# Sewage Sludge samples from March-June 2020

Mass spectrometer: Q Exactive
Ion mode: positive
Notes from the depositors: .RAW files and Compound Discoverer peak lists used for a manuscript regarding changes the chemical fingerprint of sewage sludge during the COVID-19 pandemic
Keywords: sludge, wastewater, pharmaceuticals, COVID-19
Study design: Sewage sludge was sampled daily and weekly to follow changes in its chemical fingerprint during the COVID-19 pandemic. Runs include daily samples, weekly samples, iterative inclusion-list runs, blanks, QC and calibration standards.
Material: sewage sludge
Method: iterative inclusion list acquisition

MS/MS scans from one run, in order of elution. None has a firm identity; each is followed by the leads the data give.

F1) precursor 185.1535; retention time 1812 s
55.0551/341 = C4H7+
57.0344/100 = C3H5O+
57.0708/315 = C4H9+
67.0550/117 = C5H7+
69.0707/999 = C5H9+
71.0499/123 = C4H7O+
71.0862/115 = C5H11+
81.0707/334 = C6H9+
83.0863/990 = C6H11+
85.0653/96 = C5H9O+
92.0106/62
93.0706/376 = C7H9+ loss of C4H12O2
95.0861/224 = C7H11+ loss of C4H10O2
97.0655/285 = C6H9O+ loss of C5H12O
97.1019/145 = C7H13+ loss of C4H8O2
101.0604/91 = C5H9O2+ loss of C6H12
107.0859/366 = C8H11+ loss of C3H10O2
109.1019/281 = C8H13+ loss of C3H8O2
111.0806/157 = C7H11O+ loss of C4H10O
116.9720/162
117.9800/136
121.1013/235 = C9H13+ loss of C2H8O2
123.1170/87 = C9H15+ loss of C2H6O2
125.0963/126 = C8H13O+ loss of C3H8O
149.1325/994 = C11H17+ loss of 2 H2O
161.9692/78
167.1429/563 = C11H19O+ loss of H2O
Result: Likely delta-Undecalactone, CCCCCCC1CCCC(=O)O1 or a close isomer (C11H20O2, [M+H]+).
Possible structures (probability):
  0.31 delta-Undecalactone, CCCCCCC1CCCC(=O)O1 as [M+H]+
  0.06 11-hydroxyundecanoic acid, O=C(O)CCCCCCCCCCO as [M+H-H2O]+
  0.04 CCCCCCC1(C)CCC(=O)O1 as [M+H]+
  0.59 not listed

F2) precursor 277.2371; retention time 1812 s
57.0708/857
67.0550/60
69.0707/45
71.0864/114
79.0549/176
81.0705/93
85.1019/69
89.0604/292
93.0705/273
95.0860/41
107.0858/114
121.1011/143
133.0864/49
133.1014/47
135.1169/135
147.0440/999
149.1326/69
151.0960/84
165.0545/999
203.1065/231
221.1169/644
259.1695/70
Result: C15H33O4+; most likely C15H32O4 as [M+H]+. No structure assigned.

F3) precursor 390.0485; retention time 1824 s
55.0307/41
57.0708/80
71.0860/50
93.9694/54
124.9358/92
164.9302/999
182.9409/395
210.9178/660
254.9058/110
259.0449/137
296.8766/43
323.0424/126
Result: Reads as inorganic or metal-containing ion.

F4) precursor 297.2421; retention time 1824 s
55.0552/186 = C4H7+
57.0708/143 = C4H9+
67.0551/479 = C5H7+
69.0708/248 = C5H9+
71.0499/100 = C4H7O+
71.0864/195 = C5H11+
79.0550/177 = C6H7+
81.0705/910 = C6H9+
83.0862/182 = C6H11+
91.0550/79 = C7H7+
93.0705/307 = C7H9+
95.0861/678 = C7H11+
97.0654/123 = C6H9O+
97.1018/162 = C7H13+
107.0862/188 = C8H11+
109.1013/323 = C8H13+
119.0855/85 = C9H11+
121.1012/297 = C9H13+
123.1170/227 = C9H15+
135.1168/78 = C10H15+
137.1322/112 = C10H17+
138.9682/117
139.1119/109 = C9H15O+
141.1276/103 = C9H17O+
243.2110/99 = C18H27+ loss of 3 H2O
261.2212/226 = C18H29O+ loss of 2 H2O
279.2315/999
297.2425/299 = C18H33O3+ precursor
Result: Ion formula C18H33O3+; adduct and structure open.

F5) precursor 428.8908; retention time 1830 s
75.0004/75
98.9845/999
116.9948/41
208.9532/137 = C3H8Cl2O4P+
318.9223/136 = C6H12Cl4O4P+
Result: [M+H]+ of C9H15Cl6O4P, probably Tris(1,3-dichloro-2-propyl) phosphate, O=P(OC(CCl)CCl)(OC(CCl)CCl)OC(CCl)CCl.
Possible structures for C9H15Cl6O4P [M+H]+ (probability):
  0.78 Tris(1,3-dichloro-2-propyl) phosphate, O=P(OC(CCl)CCl)(OC(CCl)CCl)OC(CCl)CCl
  0.22 not listed

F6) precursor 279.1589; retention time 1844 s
53.9060/47
57.0708/103 = C4H9+
67.0550/241 = C5H7+
69.0708/106 = C5H9+
71.0863/106 = C5H11+
81.0706/300 = C6H9+
88.9316/54
93.0706/85 = C7H9+
95.0495/107 = C6H7O+
95.0860/314 = C7H11+
107.0859/67 = C8H11+
109.1013/94 = C8H13+
149.0232/999 = C8H5O3+
190.1022/56
235.1008/51
Result: [M+H]+ of C16H22O4; a weak lead is Dibutyl phthalate, CCCCOC(=O)c1ccccc1C(=O)OCCCC or something close to it.
Possible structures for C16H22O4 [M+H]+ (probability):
  0.63 Dibutyl phthalate, CCCCOC(=O)c1ccccc1C(=O)OCCCC
  0.08 Diisobutyl phthalate, CC(C)COC(=O)c1ccccc1C(=O)OCC(C)C
  0.29 not listed

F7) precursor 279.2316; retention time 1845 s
55.0550/43 = C4H7+
57.0708/122 = C4H9+
67.0551/245 = C5H7+
71.0863/104 = C5H11+
81.0707/372 = C6H9+
95.0493/95 = C6H7O+
95.0861/308 = C7H11+
107.0857/67 = C8H11+
109.1017/122 = C8H13+
117.8967/51
121.1012/90 = C9H13+
123.1172/89 = C9H15+
131.0853/78 = C10H11+
133.1029/45
135.1175/63 = C10H15+
149.0232/999
149.0958/70 = C10H13O+
192.8084/54
195.0807/81
216.2335/52
223.0947/66
230.2412/51
279.2314/334 = C18H31O2+ precursor
Result: Ion formula C18H31O2+; adduct and structure open.

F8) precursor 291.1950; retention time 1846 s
52.0349/70
57.0709/174 = C4H9+
89.0601/71
123.9532/76
249.1848/999 = C16H25O2+ loss of C2H2O
291.1947/405 = C18H27O3+ precursor
Result: C18H27O3+; most likely C18H26O3 as [M+H]+. No structure assigned.

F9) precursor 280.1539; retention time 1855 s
81.0706/41 = C6H9+
92.0131/60
95.0861/42 = C7H11+
196.0603/999 = C9H10NO4+ loss of C6H12
238.1079/226 = C12H16NO4+ loss of C3H6
280.1543/132 = C15H22NO4+ precursor
Result: Ion formula probably C15H22NO4+.

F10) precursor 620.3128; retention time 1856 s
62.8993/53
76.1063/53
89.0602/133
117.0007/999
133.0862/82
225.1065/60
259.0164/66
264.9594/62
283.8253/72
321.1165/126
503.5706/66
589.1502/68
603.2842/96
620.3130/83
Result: Small ions: 133.0862 C6H13O3+, 89.0602 C4H9O2+. No formula scored well. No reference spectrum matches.

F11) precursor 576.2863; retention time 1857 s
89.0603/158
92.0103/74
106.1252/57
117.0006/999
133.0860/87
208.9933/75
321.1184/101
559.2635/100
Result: Ranked ion formulas (unconfirmed): C31H43N3NaO4S+ 0.51. If right, neutral C31H43N3O4S, [M+Na]+. Assuming C31H43N3NaO4S+: assigned ions: 559.2635 C31H40N2NaO4S+, 117.0006 C4H5O2S+, 92.0103 C3H3NNaO+. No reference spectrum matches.

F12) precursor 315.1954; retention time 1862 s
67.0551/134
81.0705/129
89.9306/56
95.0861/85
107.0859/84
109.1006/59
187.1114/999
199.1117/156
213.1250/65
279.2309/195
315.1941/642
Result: Small ions: 107.0859 C8H11+, 95.0861 C7H11+, 81.0705 C6H9+. No formula scored well. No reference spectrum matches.

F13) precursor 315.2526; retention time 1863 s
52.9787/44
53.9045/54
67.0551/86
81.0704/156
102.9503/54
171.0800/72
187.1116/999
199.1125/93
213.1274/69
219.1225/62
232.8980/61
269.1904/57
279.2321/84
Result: Ion formula probably C18H35O4+. This spectrum alone may not be enough to confirm it. Some main peaks are unassigned, so the spectrum may be mixed.

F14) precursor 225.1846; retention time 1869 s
50.9374/54
55.0551/120 = C4H7+
55.9289/54
57.0710/89 = C4H9+
67.0551/129 = C5H7+
69.0705/189 = C5H9+
71.0499/401 = C4H7O+
71.0862/201 = C5H11+
81.0705/380 = C6H9+
83.0862/118 = C6H11+
85.1019/97 = C6H13+
95.0860/325 = C7H11+
97.1013/118 = C7H13+
109.1014/168 = C8H13+
137.1321/87 = C10H17+ loss of C4H8O2
156.9756/99
178.9562/97
197.1896/999
208.1752/79
217.9803/68
Result: Ion formula C14H25O2+; adduct and structure open.

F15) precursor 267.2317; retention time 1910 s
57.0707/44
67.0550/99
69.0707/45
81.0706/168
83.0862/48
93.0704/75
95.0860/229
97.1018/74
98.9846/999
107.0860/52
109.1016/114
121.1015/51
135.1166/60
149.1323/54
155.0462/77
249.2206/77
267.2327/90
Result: C17H31O2+; most likely C17H30O2 as [M+H]+. No structure assigned. Some main peaks are unassigned, so the spectrum may be mixed.

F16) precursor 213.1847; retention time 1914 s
55.0551/174 = C4H7+
57.0344/65 = C3H5O+
57.0707/143 = C4H9+
67.0550/141 = C5H7+
69.0705/261 = C5H9+
70.0660/37
71.0499/170 = C4H7O+
71.0863/64 = C5H11+
79.0549/55 = C6H7+
81.0705/317 = C6H9+
83.0499/93 = C5H7O+
83.0862/184 = C6H11+
88.0763/287
92.0121/43
93.0703/133 = C7H9+
95.0859/319 = C7H11+
97.0653/213 = C6H9O+
97.1015/162 = C7H13+
107.0861/142 = C8H11+
109.1011/81 = C8H13+
111.0807/93 = C7H11O+
121.1013/101
125.0964/65 = C8H13O+ loss of C5H12O
135.1170/105 = C10H15+ loss of C3H10O2
137.1323/50 = C10H17+ loss of C3H8O2
177.1638/151 = C13H21+ loss of 2 H2O
195.1745/396 = C13H23O+ loss of H2O
213.1843/999 = C13H25O2+ precursor
Result: C13H25O2+; most likely C13H24O2 as [M+H]+. No structure assigned.

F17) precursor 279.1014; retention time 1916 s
55.0552/88 = C4H7+
57.0708/72
67.0551/862 = C5H7+
69.0707/90
79.0549/77 = C6H7+
81.0705/999 = C6H9+
83.0861/79
93.0703/152 = C7H9+
95.0495/117 = C6H7O+
95.0860/968
97.1015/69
107.0858/119
109.1015/434
121.1013/99
123.1168/207
131.0855/79 = C10H11+
133.1017/105
137.1325/92
149.0232/154 = C8H5O3+
167.0854/659 = C13H11+
177.0694/125
178.0780/105 = C14H10+•
179.0855/113 = C14H11+
195.0804/568 = C14H11O+ loss of C4H4O2
205.0645/69 = C15H9O+ loss of C3H6O2
223.0751/694
233.0594/131
251.0707/370 = C16H11O3+ loss of C2H4
Result: C18H15O3+; most likely C18H14O3 as [M+H]+. No structure assigned.
Possible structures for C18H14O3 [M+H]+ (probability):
  0.35 2-ethoxy-3-phenylnaphthalene-1,4-dione, CCOC1=C(c2ccccc2)C(=O)c2ccccc2C1=O
  0.05 2-ethoxy-6-phenylnaphthalene-1,4-dione, CCOC1=CC(=O)c2cc(-c3ccccc3)ccc2C1=O
  0.60 not listed

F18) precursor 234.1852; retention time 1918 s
57.0708/875 = C4H9+
64.9178/50
122.0602/999 = C7H8NO+
138.8537/56
188.0846/65
234.1846/432 = C15H24NO+ precursor
Result: C15H24NO+; most likely C15H23NO as [M+H]+. No structure assigned.

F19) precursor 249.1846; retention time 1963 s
57.0707/140 = C4H9+
87.0962/42
137.0591/61
193.1222/562 = C12H17O2+ loss of C4H8
249.1846/999 = C16H25O2+ precursor
Result: [M+H]+ of C16H24O2, probably 3',5'-Bis(tert-butyl)-4'-hydroxyacetophenone, CC(=O)c1cc(C(C)(C)C)c(O)c(C(C)(C)C)c1.
Possible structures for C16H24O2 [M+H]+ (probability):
  0.76 3',5'-Bis(tert-butyl)-4'-hydroxyacetophenone, CC(=O)c1cc(C(C)(C)C)c(O)c(C(C)(C)C)c1
  0.03 1-(3,5-ditert-butyl-2-hydroxyphenyl)ethanone, CC(=O)c1cc(C(C)(C)C)cc(C(C)(C)C)c1O
  0.03 7-tert-butyl-2,2,8-trimethyl-3,4-dihydrochromen-6-ol, Cc1c2c(cc(O)c1C(C)(C)C)CCC(C)(C)O2
  0.18 not listed
